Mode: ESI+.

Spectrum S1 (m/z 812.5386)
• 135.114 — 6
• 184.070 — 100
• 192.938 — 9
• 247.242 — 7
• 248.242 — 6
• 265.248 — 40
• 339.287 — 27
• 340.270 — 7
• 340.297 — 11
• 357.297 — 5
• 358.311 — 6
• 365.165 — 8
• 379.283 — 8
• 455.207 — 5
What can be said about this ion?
Tentative composition C44H79NO10P+. RT 496 s.

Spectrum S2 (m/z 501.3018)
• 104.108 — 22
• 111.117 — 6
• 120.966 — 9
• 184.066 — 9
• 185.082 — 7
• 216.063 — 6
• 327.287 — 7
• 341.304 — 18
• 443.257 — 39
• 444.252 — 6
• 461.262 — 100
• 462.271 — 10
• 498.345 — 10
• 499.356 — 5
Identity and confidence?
Low-mass fragments fit 111.117 C8H15+, 104.108 C5H14NO+. RT 435 s.

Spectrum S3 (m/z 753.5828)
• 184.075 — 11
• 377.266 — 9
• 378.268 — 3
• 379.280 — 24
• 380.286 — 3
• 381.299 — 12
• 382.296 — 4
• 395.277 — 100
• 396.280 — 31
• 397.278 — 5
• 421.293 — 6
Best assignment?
Tentative composition C42H82NaO9+. Another ion of the same compound would help confirm this. RT 530 s.
Peak assignments: 379.280: C21H40NaO4+; 397.278: C19H41O8+; 421.293: C23H42NaO5+

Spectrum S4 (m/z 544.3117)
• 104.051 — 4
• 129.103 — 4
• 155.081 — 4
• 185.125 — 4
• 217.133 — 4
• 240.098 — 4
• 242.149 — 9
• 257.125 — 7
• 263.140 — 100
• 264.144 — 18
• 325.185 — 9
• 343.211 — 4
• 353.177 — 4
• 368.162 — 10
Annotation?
Tentative composition C28H42N5O6+. RT 257 s.
Peak assignments: 240.098: C10H14N3O4+; 242.149: C11H20N3O3+; 257.125: C10H17N4O4+; 263.140: C14H19N2O3+; 325.185: C15H25N4O4+
Ranked candidates for C28H38N4O6 [M+NH4]+: Bilaid C, CC(C)C(NC(=O)C(N)Cc1ccc(O)cc1)C(=O)NC(C(=O)NC(Cc1ccccc1)C(=O)O)C(C)C: 30%; not listed: 70%

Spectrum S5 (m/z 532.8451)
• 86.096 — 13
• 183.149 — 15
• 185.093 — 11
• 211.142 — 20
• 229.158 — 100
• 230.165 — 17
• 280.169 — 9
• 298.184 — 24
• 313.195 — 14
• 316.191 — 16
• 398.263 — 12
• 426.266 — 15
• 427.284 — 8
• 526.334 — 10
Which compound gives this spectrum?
Low-mass fragments fit 86.096 C5H12N+. RT 273 s.

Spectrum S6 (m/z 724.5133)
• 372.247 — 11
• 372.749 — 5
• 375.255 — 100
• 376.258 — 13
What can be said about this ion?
Ranked ion formulas (unconfirmed): C37H75NO10P+ 0.10. RT 440 s.

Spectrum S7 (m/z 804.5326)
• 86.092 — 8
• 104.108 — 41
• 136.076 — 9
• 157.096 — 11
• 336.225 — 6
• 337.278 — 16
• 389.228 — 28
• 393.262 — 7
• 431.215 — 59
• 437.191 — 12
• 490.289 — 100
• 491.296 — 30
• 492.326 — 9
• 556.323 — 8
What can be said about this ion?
Low-mass fragments fit 136.076 C8H10NO+, 104.108 C5H14NO+. RT 365 s.

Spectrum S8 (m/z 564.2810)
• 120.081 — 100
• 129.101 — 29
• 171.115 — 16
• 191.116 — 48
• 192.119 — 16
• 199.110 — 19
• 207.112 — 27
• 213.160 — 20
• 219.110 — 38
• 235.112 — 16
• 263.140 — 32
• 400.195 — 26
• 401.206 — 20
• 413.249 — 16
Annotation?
Low-mass fragments fit 120.081 C8H10N+. RT 254 s.

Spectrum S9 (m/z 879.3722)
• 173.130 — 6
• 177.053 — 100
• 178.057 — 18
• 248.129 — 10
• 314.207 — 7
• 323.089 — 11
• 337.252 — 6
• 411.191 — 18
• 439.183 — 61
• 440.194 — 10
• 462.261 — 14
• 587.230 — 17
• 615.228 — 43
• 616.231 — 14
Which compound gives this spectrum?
Likely formula C48H54N4O12 ([M+H]+, ion C48H55N4O12+). RT 280 s.
Peak assignments: 177.053: C8H7N3O2+•; 248.129: C14H18NO3+; 314.207: C15H28N3O4+; 337.252: C24H33O+; 411.191: C23H27N2O5+; 615.228: C29H35N4O11+

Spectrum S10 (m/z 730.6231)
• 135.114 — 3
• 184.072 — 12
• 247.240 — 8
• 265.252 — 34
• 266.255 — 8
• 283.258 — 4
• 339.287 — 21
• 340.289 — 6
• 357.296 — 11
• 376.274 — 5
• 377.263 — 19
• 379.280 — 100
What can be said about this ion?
Tentative composition C42H84NO8+. Another ion of the same compound would help confirm this. Much of the strong signal is not assigned to this ion. RT 496 s.

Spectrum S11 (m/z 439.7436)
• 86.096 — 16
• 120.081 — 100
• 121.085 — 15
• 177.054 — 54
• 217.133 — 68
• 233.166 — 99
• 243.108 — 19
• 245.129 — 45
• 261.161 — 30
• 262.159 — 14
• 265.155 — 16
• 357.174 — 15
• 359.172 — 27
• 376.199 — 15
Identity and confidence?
Low-mass fragments fit 120.081 C8H10N+, 86.096 C5H12N+. RT 258 s.

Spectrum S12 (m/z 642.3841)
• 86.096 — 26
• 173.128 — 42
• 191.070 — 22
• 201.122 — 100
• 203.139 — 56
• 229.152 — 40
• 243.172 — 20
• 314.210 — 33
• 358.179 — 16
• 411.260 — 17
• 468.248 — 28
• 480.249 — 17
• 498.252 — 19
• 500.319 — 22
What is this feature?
Low-mass fragments fit 86.096 C5H12N+. RT 286 s.

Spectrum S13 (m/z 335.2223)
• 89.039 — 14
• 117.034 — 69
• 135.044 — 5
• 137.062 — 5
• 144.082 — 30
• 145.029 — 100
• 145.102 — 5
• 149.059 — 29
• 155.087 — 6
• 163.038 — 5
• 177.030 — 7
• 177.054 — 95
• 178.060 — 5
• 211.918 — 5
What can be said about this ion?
[M+H]+ of C20H30O4; a weak lead is decyl (E)-3-(4-hydroxy-3-methoxyphenyl)prop-2-enoate, CCCCCCCCCCOC(=O)C=Cc1ccc(O)c(OC)c1 or something close to it. RT 301 s.
Peak assignments: 89.039: C7H5+; 117.034: C8H5O+; 135.044: C8H7O2+; 145.029: C9H5O2+; 149.059: C9H9O2+; 163.038: C9H7O3+; 177.054: C10H9O3+
Ranked candidates for C20H30O4 [M+H]+: decyl (E)-3-(4-hydroxy-3-methoxyphenyl)prop-2-enoate, CCCCCCCCCCOC(=O)C=Cc1ccc(O)c(OC)c1: 54%; decan-2-yl (E)-3-(4-hydroxy-3-methoxyphenyl)prop-2-enoate, CCCCCCCCC(C)OC(=O)C=Cc1ccc(O)c(OC)c1: 6%; not listed: 40%

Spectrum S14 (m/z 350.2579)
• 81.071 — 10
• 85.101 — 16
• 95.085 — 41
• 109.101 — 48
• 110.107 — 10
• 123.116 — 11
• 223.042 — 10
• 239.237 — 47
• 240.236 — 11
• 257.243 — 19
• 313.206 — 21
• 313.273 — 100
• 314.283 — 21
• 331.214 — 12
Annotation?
Neutral losses: HCl to 314.283. Low-mass fragments fit 109.101 C8H13+, 85.101 C6H13+. RT 484 s.

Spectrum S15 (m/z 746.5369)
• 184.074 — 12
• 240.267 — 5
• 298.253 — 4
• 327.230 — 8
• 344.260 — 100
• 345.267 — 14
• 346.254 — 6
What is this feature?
Ranked ion formulas (unconfirmed): C40H76NO11+ 0.10. RT 459 s.

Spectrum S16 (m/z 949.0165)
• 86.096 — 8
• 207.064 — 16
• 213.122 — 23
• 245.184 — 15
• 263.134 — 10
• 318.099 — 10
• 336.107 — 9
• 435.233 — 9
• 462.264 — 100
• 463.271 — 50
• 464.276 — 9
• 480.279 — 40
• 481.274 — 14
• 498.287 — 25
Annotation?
Low-mass fragments fit 86.096 C5H12N+. RT 280 s.

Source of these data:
Source: Mus musculus
Instrument: maXis
Study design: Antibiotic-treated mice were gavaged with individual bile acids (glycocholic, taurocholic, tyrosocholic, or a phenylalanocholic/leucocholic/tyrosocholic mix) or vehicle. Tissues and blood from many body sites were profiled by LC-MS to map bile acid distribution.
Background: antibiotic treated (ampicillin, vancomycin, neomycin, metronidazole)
Health: healthy
Material: stomach
Extract: methanol-water (7:3)
Method: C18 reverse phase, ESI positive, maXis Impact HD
Treatment: gavage of Taurocholic acid
Data set: Antibiotic Mice All Tissue
